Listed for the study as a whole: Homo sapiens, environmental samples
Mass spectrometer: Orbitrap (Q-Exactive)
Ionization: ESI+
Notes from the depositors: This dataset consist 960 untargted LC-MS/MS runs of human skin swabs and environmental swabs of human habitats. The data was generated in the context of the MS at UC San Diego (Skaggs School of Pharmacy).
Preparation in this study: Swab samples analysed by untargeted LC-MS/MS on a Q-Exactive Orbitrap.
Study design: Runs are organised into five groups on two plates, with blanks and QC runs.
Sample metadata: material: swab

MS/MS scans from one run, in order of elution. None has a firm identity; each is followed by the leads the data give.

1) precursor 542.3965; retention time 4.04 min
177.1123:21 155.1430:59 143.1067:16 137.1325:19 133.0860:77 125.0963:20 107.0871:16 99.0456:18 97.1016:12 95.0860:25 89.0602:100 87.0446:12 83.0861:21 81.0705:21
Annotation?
Best ion formula, uncertain: C27H57O10+. The selected precursor is its M+1 isotope peak.

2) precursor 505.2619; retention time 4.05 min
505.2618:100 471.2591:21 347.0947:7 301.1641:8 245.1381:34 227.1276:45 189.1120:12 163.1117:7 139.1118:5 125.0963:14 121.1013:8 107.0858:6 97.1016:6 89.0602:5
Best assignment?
C22H42NaO11+; most likely C22H42O11 as [M+Na]+. No structure assigned. This ion alone may not settle the call.
Peaks:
- 89.0602 = C4H9O2+
- 97.1016 = C7H13+
- 107.0858 = C8H11+
- 121.1013 = C9H13+
- 125.0963 = C8H13O+
- 139.1118 = C9H15O+
- 163.1117 = C11H15O+
- 189.1120 = C9H17O4+
- 227.1276 = C12H19O4+
- 245.1381 = C12H21O5+
- 347.0947 = C12H20NaO10+
- 505.2618 = C22H42NaO11+ precursor

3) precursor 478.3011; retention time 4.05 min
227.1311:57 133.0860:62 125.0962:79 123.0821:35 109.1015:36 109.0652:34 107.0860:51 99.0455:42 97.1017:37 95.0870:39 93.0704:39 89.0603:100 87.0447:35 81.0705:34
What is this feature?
Best ion formula, uncertain: C23H44NO9+.
Peaks:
- 81.0705 = C6H9+
- 87.0447 = C4H7O2+
- 89.0603 = C4H9O2+
- 93.0704 = C7H9+
- 97.1017 = C7H13+
- 107.0860 = C8H11+
- 109.0652 = C7H9O+
- 109.1015 = C8H13+
- 125.0962 = C8H13O+
- 227.1311 = C15H17NO+•

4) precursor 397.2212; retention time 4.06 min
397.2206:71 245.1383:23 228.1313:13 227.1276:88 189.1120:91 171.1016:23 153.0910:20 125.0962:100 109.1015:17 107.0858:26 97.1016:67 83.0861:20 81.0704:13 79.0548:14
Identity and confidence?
Best ion formula, uncertain: C21H33O7+. This ion alone may not settle the call.
Peaks:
- 79.0548 = C6H7+
- 81.0704 = C6H9+
- 83.0861 = C6H11+
- 97.1016 = C7H13+
- 107.0858 = C8H11+
- 109.1015 = C8H13+
- 125.0962 = C8H13O+
- 153.0910 = C9H13O2+
- 171.1016 = C9H15O3+
- 189.1120 = C9H17O4+
- 227.1276 = C12H19O4+
- 245.1383 = C12H21O5+
- 397.2206 = C21H33O7+ precursor

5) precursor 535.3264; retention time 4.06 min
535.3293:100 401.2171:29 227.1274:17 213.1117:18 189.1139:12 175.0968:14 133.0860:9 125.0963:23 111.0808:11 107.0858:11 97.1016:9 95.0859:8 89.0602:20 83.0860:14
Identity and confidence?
Low-mass fragments fit 125.0963 C8H13O+, 111.0808 C7H11O+, 107.0858 C8H11+, 97.1016 C7H13+, 95.0859 C7H11+, 89.0602 C4H9O2+, 83.0860 C6H11+. No confident formula. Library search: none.

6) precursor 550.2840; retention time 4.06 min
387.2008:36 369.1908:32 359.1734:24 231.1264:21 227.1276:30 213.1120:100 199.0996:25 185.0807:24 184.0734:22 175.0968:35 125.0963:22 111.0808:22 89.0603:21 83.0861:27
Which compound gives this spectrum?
Low-mass fragments fit 125.0963 C8H13O+, 111.0808 C7H11O+, 89.0603 C4H9O2+, 83.0861 C6H11+. No confident formula. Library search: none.

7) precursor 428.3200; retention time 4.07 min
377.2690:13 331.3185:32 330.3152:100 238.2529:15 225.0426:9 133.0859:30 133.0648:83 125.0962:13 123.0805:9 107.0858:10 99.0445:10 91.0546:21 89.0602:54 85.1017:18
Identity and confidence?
C20H46NO8+; most likely C20H42O8 as [M+NH4]+. No structure assigned. A better scan would help confirm this.
Peaks:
- 85.1017 = C6H13+
- 89.0602 = C4H9O2+
- 91.0546 = C7H7+
- 99.0445 = C5H7O2+
- 107.0858 = C8H11+
- 123.0805 = C8H11O+
- 125.0962 = C8H13O+
- 133.0648 = C9H9O+

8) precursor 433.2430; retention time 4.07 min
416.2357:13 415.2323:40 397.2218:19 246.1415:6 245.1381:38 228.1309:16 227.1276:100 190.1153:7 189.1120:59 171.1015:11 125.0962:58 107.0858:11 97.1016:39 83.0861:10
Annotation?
Reads as magnesium adduct ion (MgC18H39N3O5S+).
